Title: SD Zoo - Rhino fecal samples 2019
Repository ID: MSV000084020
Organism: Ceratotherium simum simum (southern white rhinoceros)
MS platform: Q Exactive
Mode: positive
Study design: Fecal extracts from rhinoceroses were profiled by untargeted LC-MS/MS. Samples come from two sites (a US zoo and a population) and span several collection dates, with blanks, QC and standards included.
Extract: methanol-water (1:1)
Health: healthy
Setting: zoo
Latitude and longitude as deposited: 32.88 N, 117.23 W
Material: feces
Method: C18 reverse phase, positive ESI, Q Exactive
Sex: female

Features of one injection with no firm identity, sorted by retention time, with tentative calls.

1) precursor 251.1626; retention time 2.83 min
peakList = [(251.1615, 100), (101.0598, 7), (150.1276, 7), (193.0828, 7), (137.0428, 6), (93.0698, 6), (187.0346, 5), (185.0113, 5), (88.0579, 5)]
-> Ion formula probably C13H24NaO3+. This scan alone may not settle the call.

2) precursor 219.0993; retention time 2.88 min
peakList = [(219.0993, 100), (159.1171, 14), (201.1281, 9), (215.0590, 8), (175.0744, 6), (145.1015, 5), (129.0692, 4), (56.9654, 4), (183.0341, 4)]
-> The ion is C11H16NaO3+. Another ion of the same compound would help confirm this.

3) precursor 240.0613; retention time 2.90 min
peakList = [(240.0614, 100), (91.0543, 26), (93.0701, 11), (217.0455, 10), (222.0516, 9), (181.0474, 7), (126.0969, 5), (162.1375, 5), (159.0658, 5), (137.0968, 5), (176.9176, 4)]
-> Precursor loses H2O to 222.0516. By mass alone: 91.0543 C7H7+.

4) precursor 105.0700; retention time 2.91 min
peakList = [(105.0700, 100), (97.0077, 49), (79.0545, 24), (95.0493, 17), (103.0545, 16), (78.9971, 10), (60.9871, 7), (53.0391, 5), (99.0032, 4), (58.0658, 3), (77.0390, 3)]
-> The ion is C8H9+.

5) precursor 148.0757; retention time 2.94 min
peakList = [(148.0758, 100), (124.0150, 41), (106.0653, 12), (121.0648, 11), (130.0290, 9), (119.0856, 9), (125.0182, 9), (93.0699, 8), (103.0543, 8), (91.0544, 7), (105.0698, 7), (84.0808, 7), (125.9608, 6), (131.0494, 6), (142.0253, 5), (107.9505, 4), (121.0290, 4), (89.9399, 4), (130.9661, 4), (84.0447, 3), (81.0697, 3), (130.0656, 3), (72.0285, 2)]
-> Ion formula probably C9H10NO+.

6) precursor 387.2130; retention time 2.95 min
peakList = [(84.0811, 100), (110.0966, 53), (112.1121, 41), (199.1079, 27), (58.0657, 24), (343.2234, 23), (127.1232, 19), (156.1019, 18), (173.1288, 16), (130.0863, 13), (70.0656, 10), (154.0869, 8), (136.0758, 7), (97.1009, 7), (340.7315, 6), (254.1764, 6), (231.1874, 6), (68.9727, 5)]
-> Precursor loses CO2 to 343.2234. Formula candidates: C18H31N2O7+ 0.72. The first would be C18H30N2O7 as [M+H]+. If C18H31N2O7+: assigned ions: 343.2234 C17H31N2O5+, 199.1079 C9H15N2O3+, 173.1288 C8H17N2O2+, 156.1019 C8H14NO2+, 154.0869 C8H12NO2+, 136.0758 C8H10NO+, 130.0863 C6H12NO2+, 127.1232 C7H15N2+, 112.1121 C7H14N+, 110.0966 C7H12N+, 97.1009 C7H13+, 84.0811 C5H10N+, 70.0656 C4H8N+, 58.0657 C3H8N+.

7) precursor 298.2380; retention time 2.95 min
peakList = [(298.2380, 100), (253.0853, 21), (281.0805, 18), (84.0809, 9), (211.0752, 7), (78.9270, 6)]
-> Ion formula probably C17H32NO3+. This scan alone may not settle the call.

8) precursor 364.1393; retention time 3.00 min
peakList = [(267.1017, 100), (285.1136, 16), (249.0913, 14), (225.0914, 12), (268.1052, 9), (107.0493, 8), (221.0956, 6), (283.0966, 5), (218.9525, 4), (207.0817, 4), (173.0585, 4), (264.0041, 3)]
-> Likely formula C18H18O7 ([M+NH4]+, ion C18H22NO7+). This scan alone may not settle the call.
Ranked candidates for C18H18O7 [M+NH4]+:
  Inumakilactone B, C=CC1OC(=O)C=C2C3(C)C4OC4C(O)C4(C)C(=O)OC(C43)C3OC213, p=10%
  Icacenone, O=C1CC2C(CC3OC(=O)C4C3C23COC4(O)C(O)C3)c2occc21, p=3%
  O=C(O)CCCC1=C(CCCC(=O)O)C(=O)c2c(O)cccc2C1=O, p=3%
  none of these, p=84%
Peaks:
  107.0493: C7H7O+
  221.0956: C16H13O+
  225.0914: C15H13O2+
  249.0913: C17H13O2+
  267.1017: C17H15O3+
  283.0966: C17H15O4+

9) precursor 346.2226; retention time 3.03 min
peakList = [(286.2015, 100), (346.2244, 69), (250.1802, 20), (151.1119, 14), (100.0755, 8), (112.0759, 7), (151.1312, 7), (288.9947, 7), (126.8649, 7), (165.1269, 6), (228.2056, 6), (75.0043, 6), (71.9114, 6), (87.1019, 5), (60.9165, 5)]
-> Likely formula C17H31NO6 ([M+H]+, ion C17H32NO6+).
Peaks:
  100.0755: C5H10NO+
  112.0759: C6H10NO+
  151.1119: C10H15O+
  165.1269: C11H17O+
  250.1802: C15H24NO2+
  286.2015: C15H28NO4+
  346.2244: C17H32NO6+ precursor

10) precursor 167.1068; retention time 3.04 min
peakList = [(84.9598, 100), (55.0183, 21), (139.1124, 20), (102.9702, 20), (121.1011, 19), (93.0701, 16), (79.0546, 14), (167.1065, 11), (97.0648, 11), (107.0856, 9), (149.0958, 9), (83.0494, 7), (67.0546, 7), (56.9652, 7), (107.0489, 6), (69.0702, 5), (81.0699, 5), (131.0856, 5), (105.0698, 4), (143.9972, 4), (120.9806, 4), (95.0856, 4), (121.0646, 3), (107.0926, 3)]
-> The ion is C10H15O2+. Much of the strong signal is not assigned to this ion.

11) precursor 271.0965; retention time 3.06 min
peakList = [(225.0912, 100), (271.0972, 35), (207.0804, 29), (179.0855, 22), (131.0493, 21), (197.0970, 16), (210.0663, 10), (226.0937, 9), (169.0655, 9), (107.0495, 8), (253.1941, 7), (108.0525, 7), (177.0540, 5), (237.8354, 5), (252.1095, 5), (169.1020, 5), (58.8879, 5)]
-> Likely formula C16H14O4 ([M+H]+, ion C16H15O4+).
Ranked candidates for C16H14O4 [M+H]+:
  2-(6-hydroxy-9H-xanthen-3-yl)propanoic acid, CC(C(=O)O)c1ccc2c(c1)Oc1cc(O)ccc1C2, p=15%
  O=C(O)Cc1cc(O)cc(C=Cc2ccc(O)cc2)c1, p=8%
  2-[3-(3-hydroxybenzoyl)phenyl]propanoic acid, CC(C(=O)O)c1cccc(C(=O)c2cccc(O)c2)c1, p=3%
  none of these, p=74%
Peaks:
  107.0495: C7H7O+
  131.0493: C9H7O+
  169.0655: C12H9O+
  169.1020: C13H13+
  177.0540: C10H9O3+
  179.0855: C14H11+
  197.0970: C14H13O+
  207.0804: C15H11O+
  225.0912: C15H13O2+
  271.0972: C16H15O4+ precursor

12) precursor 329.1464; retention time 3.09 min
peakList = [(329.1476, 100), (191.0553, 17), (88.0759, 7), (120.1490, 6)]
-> Likely formula C16H22N2O4 ([M+Na]+, ion C16H22N2NaO4+). This scan alone may not settle the call.
Ranked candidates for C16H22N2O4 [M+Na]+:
  inproquone, CCCOC1=C(N2CC2)C(=O)C(OCCC)=C(N2CC2)C1=O, p=35%
  none of these, p=65%
Peaks:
  88.0759: C4H10NO+
  191.0553: C8H10NNaO3+•
  329.1476: C16H22N2NaO4+ precursor

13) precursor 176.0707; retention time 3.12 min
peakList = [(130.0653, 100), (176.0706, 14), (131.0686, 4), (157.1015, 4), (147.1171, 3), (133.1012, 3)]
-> [M+H]+ of C10H9NO2, probably Indole-3-acetic acid, O=C(O)Cc1c[nH]c2ccccc12. Class: Indoles and derivatives.
Ranked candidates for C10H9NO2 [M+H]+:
  Indole-3-acetic acid, O=C(O)Cc1c[nH]c2ccccc12, p=76%
  none of these, p=24%
Peaks:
  130.0653: C9H8N+ indolylmethyl (quinolinium)
  176.0706: C10H10NO2+ precursor

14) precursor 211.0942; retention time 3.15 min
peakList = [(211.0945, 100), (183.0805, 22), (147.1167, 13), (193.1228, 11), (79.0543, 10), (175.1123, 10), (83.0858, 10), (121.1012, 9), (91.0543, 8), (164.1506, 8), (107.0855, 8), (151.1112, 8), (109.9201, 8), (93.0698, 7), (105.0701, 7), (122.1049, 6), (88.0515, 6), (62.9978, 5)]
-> Ion formula probably C9H16NaO4+. This scan alone may not settle the call.

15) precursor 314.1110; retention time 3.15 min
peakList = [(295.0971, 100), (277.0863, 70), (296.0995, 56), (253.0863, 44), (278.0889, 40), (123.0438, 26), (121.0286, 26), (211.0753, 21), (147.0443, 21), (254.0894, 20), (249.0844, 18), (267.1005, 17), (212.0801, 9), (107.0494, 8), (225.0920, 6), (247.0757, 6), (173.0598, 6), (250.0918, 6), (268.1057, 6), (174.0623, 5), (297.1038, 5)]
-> Precursor loses H2O to 296.0995, 2 H2O to 278.0889. By mass alone: 123.0438 C7H7O2+, 107.0494 C7H7O+.
